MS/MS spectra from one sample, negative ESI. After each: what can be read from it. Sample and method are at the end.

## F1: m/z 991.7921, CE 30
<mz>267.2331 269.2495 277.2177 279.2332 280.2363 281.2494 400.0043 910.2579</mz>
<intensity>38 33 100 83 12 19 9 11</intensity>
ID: Ion formula probably C59H109NO8P-. What was isolated is the M+1 isotope of that ion. tR 1155 s.

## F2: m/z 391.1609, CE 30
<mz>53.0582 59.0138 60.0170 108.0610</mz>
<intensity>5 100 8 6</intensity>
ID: Ion formula probably C17H27O10-. The spectrum may be mixed. tR 1166 s.
Annotated peaks: 59.0138 C2H3O2-

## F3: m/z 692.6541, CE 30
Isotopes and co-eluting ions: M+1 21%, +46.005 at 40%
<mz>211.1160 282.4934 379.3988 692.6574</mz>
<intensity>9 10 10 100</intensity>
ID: Ion formula C44H86NO4-; adduct and structure open. This scan alone may not settle the call. tR 1174 s.

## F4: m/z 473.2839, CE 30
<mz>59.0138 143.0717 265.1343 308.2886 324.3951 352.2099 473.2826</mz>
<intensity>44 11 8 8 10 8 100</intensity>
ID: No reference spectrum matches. Formula candidates: C27H41N2O3S-, score 0.50. The spectrum may be mixed. tR 1179 s.

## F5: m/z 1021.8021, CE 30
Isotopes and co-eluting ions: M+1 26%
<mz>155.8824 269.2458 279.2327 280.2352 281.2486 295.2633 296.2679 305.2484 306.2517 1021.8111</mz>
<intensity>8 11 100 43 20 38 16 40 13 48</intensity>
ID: Ion C60H111NO9P-, likely [M-H]- of C60H112NO9P; structure open. What was isolated is the M+1 isotope of that ion. tR 1187 s.

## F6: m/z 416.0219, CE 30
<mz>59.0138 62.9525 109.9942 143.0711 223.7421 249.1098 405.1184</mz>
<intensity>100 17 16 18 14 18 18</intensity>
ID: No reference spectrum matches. Formula candidates: C14H14N3O8S2-, score 0.27. The spectrum may be mixed. tR 1189 s.

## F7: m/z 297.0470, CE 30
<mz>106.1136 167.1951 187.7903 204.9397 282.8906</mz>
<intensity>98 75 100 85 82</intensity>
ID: Likely inorganic or metal-containing ion. The spectrum may be mixed. tR 1198 s.

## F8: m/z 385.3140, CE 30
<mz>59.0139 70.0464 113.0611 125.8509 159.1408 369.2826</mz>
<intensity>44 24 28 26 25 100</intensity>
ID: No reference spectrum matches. Formula candidates: C23H45O2S-, score 0.31. The spectrum may be mixed. tR 1204 s.

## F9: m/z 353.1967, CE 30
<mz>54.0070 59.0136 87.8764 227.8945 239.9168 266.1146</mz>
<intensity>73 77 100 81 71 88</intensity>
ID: Ion formula probably C19H29O6-. This scan alone may not settle the call. Some main peaks are unassigned, so the spectrum may be mixed. The spectrum may be mixed. tR 1208 s.

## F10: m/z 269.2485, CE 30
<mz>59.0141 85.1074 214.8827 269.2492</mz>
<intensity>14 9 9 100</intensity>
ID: Ion formula C17H33O2-; adduct and structure open. This scan alone may not settle the call. The spectrum may be mixed. tR 1220 s.

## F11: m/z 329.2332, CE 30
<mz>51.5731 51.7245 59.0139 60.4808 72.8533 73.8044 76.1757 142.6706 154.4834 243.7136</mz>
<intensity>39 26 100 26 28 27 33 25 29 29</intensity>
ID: Ion formula probably C18H33O5-. This scan alone may not settle the call. Some main peaks are unassigned, so the spectrum may be mixed. The spectrum may be mixed. tR 1226 s.

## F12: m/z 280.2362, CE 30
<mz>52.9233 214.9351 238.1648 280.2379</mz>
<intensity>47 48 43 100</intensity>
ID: Ion formula probably C18H31O2-. What was isolated is the M+1 isotope of that ion. tR 1237 s.

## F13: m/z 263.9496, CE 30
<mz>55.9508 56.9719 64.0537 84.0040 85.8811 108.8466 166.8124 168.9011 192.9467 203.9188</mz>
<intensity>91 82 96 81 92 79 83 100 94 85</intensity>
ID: Likely inorganic or metal-containing ion. The spectrum may be mixed. tR 1252 s.

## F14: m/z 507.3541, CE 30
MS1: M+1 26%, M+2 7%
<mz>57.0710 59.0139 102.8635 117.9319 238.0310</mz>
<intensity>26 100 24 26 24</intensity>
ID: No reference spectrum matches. Formula candidates: C27H55O4S2-, score 0.09. tR 1302 s.

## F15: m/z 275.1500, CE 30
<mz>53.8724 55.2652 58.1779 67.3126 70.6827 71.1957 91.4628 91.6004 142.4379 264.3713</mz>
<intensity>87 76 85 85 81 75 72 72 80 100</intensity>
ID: Ion formula probably C13H23O6-. Another ion of the same compound would help confirm this. Some main peaks are unassigned, so the spectrum may be mixed. The spectrum may be mixed. tR 1330 s.

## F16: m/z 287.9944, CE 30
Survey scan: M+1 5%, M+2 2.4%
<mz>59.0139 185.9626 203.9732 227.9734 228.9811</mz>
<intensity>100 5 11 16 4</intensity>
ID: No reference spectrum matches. Formula candidates: C6H11NO8PS-, score 0.47. Mass differences fit C2H4O2 to 227.9734. tR 1381 s.

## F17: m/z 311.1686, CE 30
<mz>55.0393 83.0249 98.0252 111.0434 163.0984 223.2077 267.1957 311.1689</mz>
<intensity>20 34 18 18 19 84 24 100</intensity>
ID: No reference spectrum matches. No confident formula. The spectrum may be mixed. tR 1385 s.

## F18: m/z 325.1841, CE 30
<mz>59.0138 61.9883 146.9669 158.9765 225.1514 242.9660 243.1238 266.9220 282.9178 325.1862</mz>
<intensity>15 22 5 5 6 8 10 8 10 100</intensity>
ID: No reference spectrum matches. No confident formula. The spectrum may be mixed. tR 1459 s.

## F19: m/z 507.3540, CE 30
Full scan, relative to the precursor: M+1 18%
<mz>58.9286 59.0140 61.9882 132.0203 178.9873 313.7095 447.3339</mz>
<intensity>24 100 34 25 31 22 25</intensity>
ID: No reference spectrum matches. No confident formula. Mass differences fit C2H4O2 to 447.3339. tR 1485 s.

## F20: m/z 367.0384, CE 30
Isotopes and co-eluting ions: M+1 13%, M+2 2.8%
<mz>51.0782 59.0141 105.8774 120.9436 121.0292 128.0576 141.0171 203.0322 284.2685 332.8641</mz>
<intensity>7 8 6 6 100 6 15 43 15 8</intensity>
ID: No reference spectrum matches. No confident formula. tR 1519 s.

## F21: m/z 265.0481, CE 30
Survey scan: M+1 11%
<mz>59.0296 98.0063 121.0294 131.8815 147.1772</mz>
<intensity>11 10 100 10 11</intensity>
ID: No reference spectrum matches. Formula candidates: C9H14O7P-, score 0.51. The first would be C9H15O7P as [M-H]-. tR 1524 s.

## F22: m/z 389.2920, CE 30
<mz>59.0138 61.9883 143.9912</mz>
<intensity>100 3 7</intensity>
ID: Ion formula C21H41O6-; adduct and structure open. This scan alone may not settle the call. The spectrum may be mixed. tR 1568 s.
Annotated peaks: 59.0138 C2H3O2-

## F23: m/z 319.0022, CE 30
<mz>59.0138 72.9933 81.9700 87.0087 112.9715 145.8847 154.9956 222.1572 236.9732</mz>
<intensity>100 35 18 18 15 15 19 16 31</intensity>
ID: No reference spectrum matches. No confident formula. The spectrum may be mixed. tR 1582 s.

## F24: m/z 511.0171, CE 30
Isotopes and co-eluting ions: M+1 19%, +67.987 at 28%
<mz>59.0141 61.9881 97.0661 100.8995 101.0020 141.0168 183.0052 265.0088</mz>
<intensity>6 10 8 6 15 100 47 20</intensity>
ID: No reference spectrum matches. No confident formula. tR 1583 s.

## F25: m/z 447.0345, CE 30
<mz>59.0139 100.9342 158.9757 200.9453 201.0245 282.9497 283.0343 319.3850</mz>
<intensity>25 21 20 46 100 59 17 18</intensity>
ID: Likely inorganic or metal-containing ion. The spectrum may be mixed. tR 1594 s.

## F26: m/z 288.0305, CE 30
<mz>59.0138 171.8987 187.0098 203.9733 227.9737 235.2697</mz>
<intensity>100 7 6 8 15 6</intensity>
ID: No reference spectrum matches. Formula candidates: C11H12Cl2N3O2-, score 0.10. The spectrum may be mixed. tR 1600 s.

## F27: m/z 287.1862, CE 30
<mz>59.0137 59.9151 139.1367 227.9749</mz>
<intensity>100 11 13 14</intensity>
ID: Ion C15H27O5-, likely [M-H]- of C15H28O5; structure open. The spectrum may be mixed. tR 1612 s.
Annotated peaks: 59.0137 C2H3O2-

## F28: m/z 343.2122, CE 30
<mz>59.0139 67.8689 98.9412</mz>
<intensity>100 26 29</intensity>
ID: Ion formula C18H31O6-; adduct and structure open. Another ion of the same compound would help confirm this. The spectrum may be mixed. tR 1623 s.
Annotated peaks: 59.0139 C2H3O2-

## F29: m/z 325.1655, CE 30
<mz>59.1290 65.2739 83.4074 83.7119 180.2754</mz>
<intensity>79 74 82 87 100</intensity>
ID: Ion formula probably C17H25O6-. Another ion of the same compound would help confirm this. Some main peaks are unassigned, so the spectrum may be mixed. The spectrum may be mixed. tR 1632 s.

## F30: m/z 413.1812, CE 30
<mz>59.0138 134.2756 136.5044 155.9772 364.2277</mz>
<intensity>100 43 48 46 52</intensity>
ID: Ion formula probably C20H29O9-. Some main peaks are unassigned, so the spectrum may be mixed. The spectrum may be mixed. tR 1658 s.

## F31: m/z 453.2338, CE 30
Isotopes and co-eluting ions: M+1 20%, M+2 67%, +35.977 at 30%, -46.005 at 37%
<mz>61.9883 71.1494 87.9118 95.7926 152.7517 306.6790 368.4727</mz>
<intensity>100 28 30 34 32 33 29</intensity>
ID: Ion formula probably C20H37O11-. Another ion of the same compound would help confirm this. Some main peaks are unassigned, so the spectrum may be mixed. tR 1677 s.

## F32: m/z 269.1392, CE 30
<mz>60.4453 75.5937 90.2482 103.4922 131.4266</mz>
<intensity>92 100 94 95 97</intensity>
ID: Ion formula probably C14H21O5-. This scan alone may not settle the call. The spectrum may be mixed. tR 1725 s.

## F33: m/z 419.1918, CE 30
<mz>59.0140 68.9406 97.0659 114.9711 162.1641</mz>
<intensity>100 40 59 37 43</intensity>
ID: Ion formula probably C19H31O10-. The spectrum may be mixed. tR 1745 s.
Annotated peaks: 59.0140 C2H3O2-; 97.0659 C6H9O-

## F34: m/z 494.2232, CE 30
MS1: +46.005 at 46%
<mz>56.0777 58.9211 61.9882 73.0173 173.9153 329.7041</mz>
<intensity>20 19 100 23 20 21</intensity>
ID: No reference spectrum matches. Formula candidates: C21H36NO12-, score 0.42. tR 1775 s.

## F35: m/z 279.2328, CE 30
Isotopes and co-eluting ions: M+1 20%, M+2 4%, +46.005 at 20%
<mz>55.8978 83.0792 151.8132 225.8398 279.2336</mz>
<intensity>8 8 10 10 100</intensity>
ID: Ion formula C18H31O2-; adduct and structure open. This scan alone may not settle the call. tR 1800 s.

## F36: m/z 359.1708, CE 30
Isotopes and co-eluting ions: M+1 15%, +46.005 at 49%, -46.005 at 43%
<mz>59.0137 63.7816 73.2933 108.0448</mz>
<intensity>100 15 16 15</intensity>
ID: Ion formula probably C17H27O8-. This scan alone may not settle the call. tR 1800 s.
Annotated peaks: 59.0137 C2H3O2-

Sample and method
Instrument: Thermo Orbitrap ID-X Tribrid
Preparation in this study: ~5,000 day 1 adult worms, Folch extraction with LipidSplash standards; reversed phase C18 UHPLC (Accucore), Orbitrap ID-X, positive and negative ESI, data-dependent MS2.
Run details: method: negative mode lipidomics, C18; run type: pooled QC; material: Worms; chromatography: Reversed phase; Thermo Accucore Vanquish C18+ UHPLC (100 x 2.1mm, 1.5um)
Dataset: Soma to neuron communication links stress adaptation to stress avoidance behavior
